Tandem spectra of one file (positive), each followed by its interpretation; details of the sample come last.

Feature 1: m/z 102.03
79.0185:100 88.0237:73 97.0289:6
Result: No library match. No formula scored well. Elutes at 6.2 min.

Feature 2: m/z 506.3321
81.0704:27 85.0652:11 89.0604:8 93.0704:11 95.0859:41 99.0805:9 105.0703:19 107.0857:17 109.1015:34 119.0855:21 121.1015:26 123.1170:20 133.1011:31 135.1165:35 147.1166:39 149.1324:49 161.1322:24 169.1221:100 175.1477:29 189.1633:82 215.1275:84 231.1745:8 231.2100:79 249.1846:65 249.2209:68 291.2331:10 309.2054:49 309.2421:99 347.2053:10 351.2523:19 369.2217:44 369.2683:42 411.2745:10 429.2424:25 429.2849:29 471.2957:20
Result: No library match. No formula scored well. By mass alone: 161.1322 C12H17+, 149.1324 C11H17+, 147.1166 C11H15+, 135.1165 C10H15+, 133.1011 C10H13+, 123.1170 C9H15+, 121.1015 C9H13+, 119.0855 C9H11+, 109.1015 C8H13+, 107.0857 C8H11+, 105.0703 C8H9+, 99.0805 C6H11O+, 95.0859 C7H11+, 93.0704 C7H9+, 89.0604 C4H9O2+, 85.0652 C5H9O+, 81.0704 C6H9+. Elutes at 6.3 min.

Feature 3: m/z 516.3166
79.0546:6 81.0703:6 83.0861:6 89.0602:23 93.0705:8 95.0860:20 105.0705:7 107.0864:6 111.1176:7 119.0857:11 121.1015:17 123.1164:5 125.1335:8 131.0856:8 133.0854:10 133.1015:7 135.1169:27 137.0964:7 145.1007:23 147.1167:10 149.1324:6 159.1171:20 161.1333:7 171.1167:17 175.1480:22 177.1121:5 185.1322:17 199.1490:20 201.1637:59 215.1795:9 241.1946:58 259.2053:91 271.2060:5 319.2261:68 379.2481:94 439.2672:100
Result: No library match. No formula scored well. By mass alone: 171.1167 C13H15+, 161.1333 C12H17+, 159.1171 C12H15+, 149.1324 C11H17+, 147.1167 C11H15+, 145.1007 C11H13+, 137.0964 C9H13O+, 135.1169 C10H15+, 133.1015 C10H13+, 131.0856 C10H11+, 123.1164 C9H15+, 121.1015 C9H13+, 119.0857 C9H11+, 111.1176 C8H15+, 105.0705 C8H9+, 95.0860 C7H11+, 93.0705 C7H9+, 89.0602 C4H9O2+, 83.0861 C6H11+, 81.0703 C6H9+, 79.0546 C6H7+. Elutes at 6.3 min.

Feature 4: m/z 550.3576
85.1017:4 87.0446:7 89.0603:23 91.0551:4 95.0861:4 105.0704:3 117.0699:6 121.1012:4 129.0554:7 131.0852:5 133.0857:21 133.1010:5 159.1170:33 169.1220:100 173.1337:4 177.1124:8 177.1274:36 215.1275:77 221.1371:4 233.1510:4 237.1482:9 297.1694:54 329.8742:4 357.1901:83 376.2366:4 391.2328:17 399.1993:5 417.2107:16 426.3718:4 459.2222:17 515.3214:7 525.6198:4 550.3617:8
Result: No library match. No formula scored well. By mass alone: 159.1170 C12H15+, 133.0857 C6H13O3+, 129.0554 C6H9O3+, 117.0699 C9H9+, 89.0603 C4H9O2+, 87.0446 C4H7O2+. Elutes at 6.3 min.

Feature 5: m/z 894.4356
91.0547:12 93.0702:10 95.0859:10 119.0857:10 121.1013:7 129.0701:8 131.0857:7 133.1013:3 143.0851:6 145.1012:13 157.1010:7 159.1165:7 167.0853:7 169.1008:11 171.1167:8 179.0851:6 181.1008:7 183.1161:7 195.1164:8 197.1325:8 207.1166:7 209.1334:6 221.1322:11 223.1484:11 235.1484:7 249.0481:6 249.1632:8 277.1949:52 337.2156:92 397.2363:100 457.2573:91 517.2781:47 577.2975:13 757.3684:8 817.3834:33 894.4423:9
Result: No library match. No formula scored well. By mass alone: 171.1167 C13H15+, 169.1008 C13H13+, 159.1165 C12H15+, 157.1010 C12H13+, 145.1012 C11H13+, 143.0851 C11H11+, 131.0857 C10H11+, 129.0701 C10H9+, 121.1013 C9H13+, 119.0857 C9H11+, 95.0859 C7H11+, 93.0702 C7H9+, 91.0547 C7H7+. Elutes at 6.3 min.

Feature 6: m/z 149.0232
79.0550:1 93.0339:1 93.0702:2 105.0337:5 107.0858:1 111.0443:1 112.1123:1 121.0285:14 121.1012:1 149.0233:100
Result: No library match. No formula scored well. By mass alone: 93.0339 C6H5O+. Elutes at 6.4 min.

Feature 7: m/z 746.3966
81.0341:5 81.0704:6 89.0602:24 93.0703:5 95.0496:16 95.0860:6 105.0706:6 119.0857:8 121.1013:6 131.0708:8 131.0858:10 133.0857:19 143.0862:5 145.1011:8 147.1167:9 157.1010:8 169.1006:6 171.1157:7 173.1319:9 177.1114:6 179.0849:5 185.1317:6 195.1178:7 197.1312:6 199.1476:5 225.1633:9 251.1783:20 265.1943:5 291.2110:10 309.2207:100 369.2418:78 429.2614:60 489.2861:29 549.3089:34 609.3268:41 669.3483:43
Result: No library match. No formula scored well. By mass alone: 173.1319 C13H17+, 169.1006 C13H13+, 157.1010 C12H13+, 147.1167 C11H15+, 145.1011 C11H13+, 143.0862 C11H11+, 131.0858 C10H11+, 131.0708 C6H11O3+, 121.1013 C9H13+, 119.0857 C9H11+, 105.0706 C8H9+, 95.0860 C7H11+, 95.0496 C6H7O+, 89.0602 C4H9O2+, 81.0704 C6H9+. Elutes at 6.4 min.

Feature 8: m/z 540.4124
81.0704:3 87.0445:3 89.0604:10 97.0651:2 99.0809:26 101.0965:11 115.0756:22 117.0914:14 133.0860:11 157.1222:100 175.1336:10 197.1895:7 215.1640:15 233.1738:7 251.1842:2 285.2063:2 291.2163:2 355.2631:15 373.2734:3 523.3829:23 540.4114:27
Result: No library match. No formula scored well. By mass alone: 157.1222 C9H17O2+, 133.0860 C6H13O3+, 117.0914 C6H13O2+, 115.0756 C6H11O2+, 101.0965 C6H13O+, 99.0809 C6H11O+, 89.0604 C4H9O2+. Elutes at 6.4 min.

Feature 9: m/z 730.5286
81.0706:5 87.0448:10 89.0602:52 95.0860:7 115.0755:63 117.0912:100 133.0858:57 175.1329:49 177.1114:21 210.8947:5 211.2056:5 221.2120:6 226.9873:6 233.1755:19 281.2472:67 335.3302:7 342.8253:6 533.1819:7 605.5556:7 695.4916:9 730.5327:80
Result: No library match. No formula scored well. By mass alone: 133.0858 C6H13O3+, 117.0912 C6H13O2+, 115.0755 C6H11O2+, 95.0860 C7H11+, 89.0602 C4H9O2+, 87.0448 C4H7O2+, 81.0706 C6H9+. Elutes at 6.4 min.

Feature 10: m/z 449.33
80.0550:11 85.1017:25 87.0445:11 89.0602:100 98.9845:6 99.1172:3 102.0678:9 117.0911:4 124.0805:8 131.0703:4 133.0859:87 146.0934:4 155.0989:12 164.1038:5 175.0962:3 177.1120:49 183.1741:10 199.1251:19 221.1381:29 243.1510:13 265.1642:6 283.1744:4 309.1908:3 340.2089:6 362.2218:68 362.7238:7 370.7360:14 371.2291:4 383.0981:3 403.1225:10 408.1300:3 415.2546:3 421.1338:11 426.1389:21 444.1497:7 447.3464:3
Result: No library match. No formula scored well. By mass alone: 133.0859 C6H13O3+, 89.0602 C4H9O2+, 87.0445 C4H7O2+, 85.1017 C6H13+. Elutes at 6.5 min.

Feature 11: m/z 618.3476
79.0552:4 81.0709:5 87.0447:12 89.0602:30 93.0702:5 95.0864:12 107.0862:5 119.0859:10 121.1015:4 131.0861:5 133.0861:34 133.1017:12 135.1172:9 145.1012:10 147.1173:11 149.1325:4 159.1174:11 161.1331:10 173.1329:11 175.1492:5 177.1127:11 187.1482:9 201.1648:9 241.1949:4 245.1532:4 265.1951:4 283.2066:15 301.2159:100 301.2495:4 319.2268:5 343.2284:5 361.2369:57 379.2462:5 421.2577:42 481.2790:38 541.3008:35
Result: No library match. No formula scored well. By mass alone: 173.1329 C13H17+, 161.1331 C12H17+, 159.1174 C12H15+, 147.1173 C11H15+, 145.1012 C11H13+, 135.1172 C10H15+, 133.1017 C10H13+, 133.0861 C6H13O3+, 119.0859 C9H11+, 89.0602 C4H9O2+, 87.0447 C4H7O2+. Elutes at 6.5 min.

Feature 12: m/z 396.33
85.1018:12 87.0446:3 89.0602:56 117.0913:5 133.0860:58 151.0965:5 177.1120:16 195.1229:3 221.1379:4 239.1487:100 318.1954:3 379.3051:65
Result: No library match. No formula scored well. By mass alone: 133.0860 C6H13O3+, 117.0913 C6H13O2+, 89.0602 C4H9O2+, 85.1018 C6H13+. Elutes at 6.6 min.

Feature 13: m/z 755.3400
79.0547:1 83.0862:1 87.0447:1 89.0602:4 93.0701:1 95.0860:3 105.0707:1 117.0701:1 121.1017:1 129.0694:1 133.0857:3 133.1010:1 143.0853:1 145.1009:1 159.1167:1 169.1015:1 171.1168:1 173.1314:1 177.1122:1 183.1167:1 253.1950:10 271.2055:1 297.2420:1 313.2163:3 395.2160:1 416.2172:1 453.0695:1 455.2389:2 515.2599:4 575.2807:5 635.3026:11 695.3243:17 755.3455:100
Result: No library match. No formula scored well. By mass alone: 171.1168 C13H15+, 121.1017 C9H13+, 95.0860 C7H11+, 89.0602 C4H9O2+, 87.0447 C4H7O2+. Elutes at 6.6 min.

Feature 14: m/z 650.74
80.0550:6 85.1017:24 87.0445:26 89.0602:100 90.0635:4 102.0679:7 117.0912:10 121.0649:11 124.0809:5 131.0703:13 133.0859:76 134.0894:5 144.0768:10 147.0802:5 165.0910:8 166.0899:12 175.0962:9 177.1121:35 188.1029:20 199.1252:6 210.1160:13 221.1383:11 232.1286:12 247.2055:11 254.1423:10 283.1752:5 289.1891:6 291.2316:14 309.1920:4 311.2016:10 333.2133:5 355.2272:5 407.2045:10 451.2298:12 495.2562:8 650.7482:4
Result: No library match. No formula scored well. By mass alone: 144.0768 C5H10N3O2+, 133.0859 C6H13O3+, 131.0703 C6H11O3+, 121.0649 C8H9O+, 117.0912 C6H13O2+, 89.0602 C4H9O2+, 87.0445 C4H7O2+, 85.1017 C6H13+. Elutes at 6.7 min.

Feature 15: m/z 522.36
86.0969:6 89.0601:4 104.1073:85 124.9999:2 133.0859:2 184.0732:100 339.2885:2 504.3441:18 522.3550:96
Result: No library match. No formula scored well. By mass alone: 104.1073 C5H14NO+, 86.0969 C5H12N+. Elutes at 6.7 min.

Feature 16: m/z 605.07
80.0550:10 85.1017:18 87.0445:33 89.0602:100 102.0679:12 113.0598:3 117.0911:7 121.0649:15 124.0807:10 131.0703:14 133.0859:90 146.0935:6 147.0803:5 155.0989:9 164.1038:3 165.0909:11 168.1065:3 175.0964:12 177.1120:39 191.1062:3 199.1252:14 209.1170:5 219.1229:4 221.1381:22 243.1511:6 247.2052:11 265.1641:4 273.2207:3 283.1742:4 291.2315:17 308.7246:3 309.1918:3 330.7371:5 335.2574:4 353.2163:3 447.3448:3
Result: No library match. No formula scored well. By mass alone: 133.0859 C6H13O3+, 131.0703 C6H11O3+, 121.0649 C8H9O+, 117.0911 C6H13O2+, 89.0602 C4H9O2+, 87.0445 C4H7O2+, 85.1017 C6H13+. Elutes at 6.7 min.

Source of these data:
Sample origin: Homo sapiens
MS platform: Q Exactive
Study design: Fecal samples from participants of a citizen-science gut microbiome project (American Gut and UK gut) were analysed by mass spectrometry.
Method: Q Exactive
Material: feces
Title: AMG SeedGrant
Accession: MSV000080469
